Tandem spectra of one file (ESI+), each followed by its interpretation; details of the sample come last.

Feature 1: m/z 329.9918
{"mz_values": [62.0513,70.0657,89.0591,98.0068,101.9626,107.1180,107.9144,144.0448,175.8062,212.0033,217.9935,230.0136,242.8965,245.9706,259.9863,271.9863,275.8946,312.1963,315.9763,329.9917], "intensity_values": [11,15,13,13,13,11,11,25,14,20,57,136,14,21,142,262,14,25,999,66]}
Reads as inorganic or metal-containing ion. Confidence 0.80. Retention 14.1 min.

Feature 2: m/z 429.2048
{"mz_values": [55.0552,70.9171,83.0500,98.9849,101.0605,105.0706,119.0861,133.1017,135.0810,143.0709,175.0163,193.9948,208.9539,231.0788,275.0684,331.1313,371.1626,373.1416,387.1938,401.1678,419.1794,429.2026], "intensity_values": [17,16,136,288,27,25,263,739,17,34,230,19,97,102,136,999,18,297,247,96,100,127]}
Mass differences fit C2H2O to 387.1938, C4H8 to 373.1416. Tentative formulas, best first: C21H34O7P+ (84% of fragment height); C26H30NaO4+ (84% of fragment height). The first would be C21H33O7P as [M+H]+. Under C21H34O7P+: peaks explained: 387.1938 C19H32O6P+, 373.1416 C17H26O7P+, 331.1313 C15H24O6P+, 133.1017 C10H13+, 119.0861 C9H11+, 98.9849 H4O4P+. Retention 14.3 min.

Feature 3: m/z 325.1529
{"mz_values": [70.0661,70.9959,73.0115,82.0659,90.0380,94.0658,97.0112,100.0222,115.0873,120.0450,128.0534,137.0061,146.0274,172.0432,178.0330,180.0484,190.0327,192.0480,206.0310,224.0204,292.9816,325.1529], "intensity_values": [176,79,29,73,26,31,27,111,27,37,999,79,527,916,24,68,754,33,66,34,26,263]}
Composition C17H22N2NaO3+; not identified further. Another ion of the same compound would help confirm this. Some main peaks are unassigned, so the spectrum may be mixed. Retention 14.3 min.

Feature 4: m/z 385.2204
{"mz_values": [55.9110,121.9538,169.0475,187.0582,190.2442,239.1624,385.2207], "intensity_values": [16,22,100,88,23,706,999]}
Mass differences fit C6H10O4 to 239.1624. Fragment formulas: 239.1624 C12H24NaO3+, 187.0582 C6H12NaO5+, 169.0475 C6H10NaO4+. Tentative composition C18H34NaO7+. Confidence 0.87. Retention 14.3 min.
Ranked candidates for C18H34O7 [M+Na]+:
- CCCCCCCCC(CC(=O)OC)OC1OC(C)C(O)C(O)C1O, p=0.12
- something else, p=0.88

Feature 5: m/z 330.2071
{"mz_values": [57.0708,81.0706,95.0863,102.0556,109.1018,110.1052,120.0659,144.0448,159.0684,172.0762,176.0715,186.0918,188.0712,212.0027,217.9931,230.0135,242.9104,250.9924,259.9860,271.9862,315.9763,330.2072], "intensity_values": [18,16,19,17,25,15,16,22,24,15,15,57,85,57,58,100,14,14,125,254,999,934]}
Assigned ions: 188.0712 C11H10NO2+, 186.0918 C12H12NO+. Tentative composition C20H28NO3+. Some main peaks are unassigned, so the spectrum may be mixed. Retention 14.4 min.

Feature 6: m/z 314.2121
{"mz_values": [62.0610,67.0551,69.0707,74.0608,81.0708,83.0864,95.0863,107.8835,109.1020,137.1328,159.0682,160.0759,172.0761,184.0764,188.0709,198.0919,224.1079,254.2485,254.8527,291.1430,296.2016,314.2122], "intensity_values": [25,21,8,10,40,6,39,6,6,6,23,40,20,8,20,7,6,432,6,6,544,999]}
Mass differences fit H2O to 296.2016. Peaks explained: 296.2016 C20H26NO+, 160.0759 C10H10NO+, 95.0863 C7H11+, 81.0708 C6H9+. Ion C20H28NO2+, likely [M+H]+ of C20H27NO2; structure open. Confidence 0.70. Retention 14.4 min.

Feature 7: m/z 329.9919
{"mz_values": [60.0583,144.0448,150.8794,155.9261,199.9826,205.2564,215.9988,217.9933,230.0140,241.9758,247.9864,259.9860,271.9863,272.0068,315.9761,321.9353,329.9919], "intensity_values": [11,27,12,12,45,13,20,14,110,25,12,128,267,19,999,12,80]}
Reads as inorganic or metal-containing ion. Confidence 0.80. Retention 14.5 min.

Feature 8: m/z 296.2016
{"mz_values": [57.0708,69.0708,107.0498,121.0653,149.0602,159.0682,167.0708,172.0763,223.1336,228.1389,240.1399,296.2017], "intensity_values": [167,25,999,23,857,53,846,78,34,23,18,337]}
Tentative composition C20H26NO+. Another ion of the same compound would help confirm this. Some main peaks are unassigned, so the spectrum may be mixed. Retention 14.5 min.

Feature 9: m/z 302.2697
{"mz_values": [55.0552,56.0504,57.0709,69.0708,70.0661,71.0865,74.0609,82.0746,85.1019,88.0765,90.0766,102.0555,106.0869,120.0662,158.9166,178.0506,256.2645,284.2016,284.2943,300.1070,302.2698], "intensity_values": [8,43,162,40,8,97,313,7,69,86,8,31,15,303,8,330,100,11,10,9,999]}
Mass differences fit CH2O2 to 256.2645. Assigned ions: 256.2645 C16H34NO+, 120.0662 C4H10NO3+, 88.0765 C4H10NO+, 74.0609 C3H8NO+, 71.0865 C5H11+, 57.0709 C4H9+. Ion C17H36NO3+, likely [M+H]+ of C17H35NO3; structure open. Confidence 0.96. Retention 14.6 min.

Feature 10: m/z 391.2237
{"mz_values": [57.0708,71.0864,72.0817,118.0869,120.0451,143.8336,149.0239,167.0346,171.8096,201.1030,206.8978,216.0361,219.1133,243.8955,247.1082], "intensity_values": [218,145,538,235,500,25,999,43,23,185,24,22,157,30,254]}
By mass alone: 118.0869 C5H12NO2+, 71.0864 C5H11+. Retention 14.6 min.

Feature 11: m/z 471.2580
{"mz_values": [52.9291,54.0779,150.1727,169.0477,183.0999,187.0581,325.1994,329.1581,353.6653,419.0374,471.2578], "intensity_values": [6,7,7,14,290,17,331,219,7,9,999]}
Mass differences fit C6H10O4 to 325.1994. Assigned ions: 329.1581 C14H26NaO7+, 325.1994 C16H30NaO5+, 187.0581 C6H12NaO5+, 183.0999 C8H16NaO3+. Tentative composition C22H40NaO9+. Confidence 0.74. Retention 14.7 min.
Ranked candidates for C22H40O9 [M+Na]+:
- CCCCCC(CC(=O)O)OC(=O)CC(CCCCC)OC1OC(C)C(O)C(O)C1O, p=0.14
- something else, p=0.86

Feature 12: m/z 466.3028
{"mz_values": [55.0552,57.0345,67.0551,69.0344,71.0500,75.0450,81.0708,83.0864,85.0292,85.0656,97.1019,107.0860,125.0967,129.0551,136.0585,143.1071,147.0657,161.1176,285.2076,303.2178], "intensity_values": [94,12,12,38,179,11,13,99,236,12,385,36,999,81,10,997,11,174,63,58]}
Assigned ions: 161.1176 C8H17O3+, 143.1071 C8H15O2+, 125.0967 C8H13O+, 97.1019 C7H13+, 85.0292 C4H5O2+, 71.0500 C4H7O+. Tentative composition C22H44NO9+. Confidence 0.79. Retention 14.7 min.

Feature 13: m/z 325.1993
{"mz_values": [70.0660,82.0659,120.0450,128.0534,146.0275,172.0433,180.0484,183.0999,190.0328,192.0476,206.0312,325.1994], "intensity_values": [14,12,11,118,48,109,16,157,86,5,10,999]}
Composition C16H30NaO5+; not identified further. Another ion of the same compound would help confirm this. Retention 14.7 min.

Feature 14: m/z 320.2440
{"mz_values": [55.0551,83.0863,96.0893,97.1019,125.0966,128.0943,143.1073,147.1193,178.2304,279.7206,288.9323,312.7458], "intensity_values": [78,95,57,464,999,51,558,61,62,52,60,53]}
[M+NH4]+ of C16H30O5, probably Gemcabene, CC(C)(CCCCOCCCCC(C)(C)C(=O)O)C(=O)O. Confidence 0.71. Retention 14.7 min.
Ranked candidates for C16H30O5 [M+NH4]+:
- Gemcabene, CC(C)(CCCCOCCCCC(C)(C)C(=O)O)C(=O)O, p=0.71
- something else, p=0.29

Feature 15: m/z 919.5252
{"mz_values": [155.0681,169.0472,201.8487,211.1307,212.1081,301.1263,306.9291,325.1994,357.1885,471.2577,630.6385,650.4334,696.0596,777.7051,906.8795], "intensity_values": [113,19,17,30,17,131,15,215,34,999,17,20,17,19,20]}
Tentative composition C44H80NaO18+. Another ion of the same compound would help confirm this. Confidence 0.81. Retention 14.8 min.

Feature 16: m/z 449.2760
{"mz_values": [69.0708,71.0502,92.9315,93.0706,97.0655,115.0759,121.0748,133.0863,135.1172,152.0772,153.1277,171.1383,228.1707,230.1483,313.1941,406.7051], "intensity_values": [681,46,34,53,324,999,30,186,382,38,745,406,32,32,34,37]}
Fragment formulas: 153.1277 C10H17O+, 115.0759 C6H11O2+, 69.0708 C5H9+. Ion C22H41O9+, likely [M+H]+ of C22H40O9; structure open. Confidence 0.75. Retention 14.8 min.
Ranked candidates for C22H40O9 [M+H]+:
- CCCCCCCC(CC(=O)O)OC(=O)CC(CCC)OC1OC(C)C(O)C(O)C1O, p=0.42
- something else, p=0.58

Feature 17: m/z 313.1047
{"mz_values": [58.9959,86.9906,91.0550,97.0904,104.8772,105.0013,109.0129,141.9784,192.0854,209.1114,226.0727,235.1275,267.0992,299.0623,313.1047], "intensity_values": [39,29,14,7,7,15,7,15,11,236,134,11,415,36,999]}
Mass differences fit CH2O2 to 267.0992. Fragment formulas: 267.0992 C13H19N2S2+, 226.0727 C11H16NS2+, 209.1114 C11H17N2S+, 86.9906 C3H3OS+, 58.9959 C2H3S+. Ion C14H21N2O2S2+, likely [M+H]+ of C14H20N2O2S2; structure open. Confidence 0.79. Retention 14.8 min.

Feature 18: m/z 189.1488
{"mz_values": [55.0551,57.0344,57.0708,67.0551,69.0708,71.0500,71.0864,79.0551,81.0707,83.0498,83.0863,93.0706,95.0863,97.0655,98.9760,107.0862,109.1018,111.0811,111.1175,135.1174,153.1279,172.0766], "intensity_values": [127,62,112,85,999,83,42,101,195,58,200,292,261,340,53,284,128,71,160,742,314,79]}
Mass differences fit 2 H2O to 153.1279, 3 H2O to 135.1174. Peaks explained: 135.1174 C10H15+, 97.0655 C6H9O+, 69.0708 C5H9+. [M+H]+ of C10H20O3; a weak lead is 3-Hydroxydecanoic acid, CCCCCCCC(O)CC(=O)O or something close to it. Confidence 0.52. Retention 14.8 min.
Ranked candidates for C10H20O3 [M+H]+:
- 10-Hydroxydecanoic acid, O=C(O)CCCCCCCCCO, p=0.06
- 3-Hydroxydecanoic acid, CCCCCCCC(O)CC(=O)O, p=0.05
- something else, p=0.89

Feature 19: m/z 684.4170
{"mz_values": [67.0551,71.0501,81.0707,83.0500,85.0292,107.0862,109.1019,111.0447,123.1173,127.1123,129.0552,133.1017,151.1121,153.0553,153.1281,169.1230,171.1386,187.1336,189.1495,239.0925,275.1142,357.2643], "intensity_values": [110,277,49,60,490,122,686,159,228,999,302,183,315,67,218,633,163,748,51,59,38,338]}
Tentative composition C32H62NO14+. Another ion of the same compound would help confirm this. Confidence 0.77. Retention 14.9 min.

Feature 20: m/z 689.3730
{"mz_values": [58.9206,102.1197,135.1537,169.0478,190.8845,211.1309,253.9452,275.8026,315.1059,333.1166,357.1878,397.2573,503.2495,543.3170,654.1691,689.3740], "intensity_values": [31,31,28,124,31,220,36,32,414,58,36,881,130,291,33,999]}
Mass differences fit C6H10O4 to 543.3170. Fragments: 397.2573 C20H38NaO6+, 333.1166 C12H22NaO9+, 315.1059 C12H20NaO8+, 211.1309 C10H20NaO3+, 169.0478 C6H10NaO4+. Tentative composition C32H58NaO14+. Confidence 0.79. Retention 14.9 min.

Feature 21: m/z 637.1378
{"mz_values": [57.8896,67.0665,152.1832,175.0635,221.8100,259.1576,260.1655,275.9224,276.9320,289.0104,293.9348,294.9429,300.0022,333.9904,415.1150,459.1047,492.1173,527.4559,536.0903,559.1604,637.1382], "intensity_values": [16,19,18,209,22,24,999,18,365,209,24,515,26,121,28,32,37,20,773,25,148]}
Tentative formulas, best first: C23H29N2O19+ (85% of fragment height). Retention 14.9 min.

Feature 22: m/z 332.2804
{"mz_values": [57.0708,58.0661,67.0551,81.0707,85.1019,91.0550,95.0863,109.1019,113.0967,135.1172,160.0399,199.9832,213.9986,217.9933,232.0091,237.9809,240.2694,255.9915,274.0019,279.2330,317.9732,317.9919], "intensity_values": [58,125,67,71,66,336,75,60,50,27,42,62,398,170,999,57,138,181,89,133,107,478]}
Fragment formulas: 279.2330 C18H31O2+, 240.2694 C16H34N+, 95.0863 C7H11+, 91.0550 C7H7+, 81.0707 C6H9+, 67.0551 C5H7+. Tentative composition C18H38NO4+. Some main peaks are unassigned, so the spectrum may be mixed. Retention 15.0 min.

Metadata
Species: Pseudomonas putida
Mass spectrometer: Q Exactive
Preparation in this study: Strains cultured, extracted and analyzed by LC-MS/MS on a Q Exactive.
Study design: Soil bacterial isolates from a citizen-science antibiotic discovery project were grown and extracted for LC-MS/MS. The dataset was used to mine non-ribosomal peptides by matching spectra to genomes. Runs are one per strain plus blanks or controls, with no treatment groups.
Strain: NA-1
Title: Tiny Earth JGI strains Batch 1
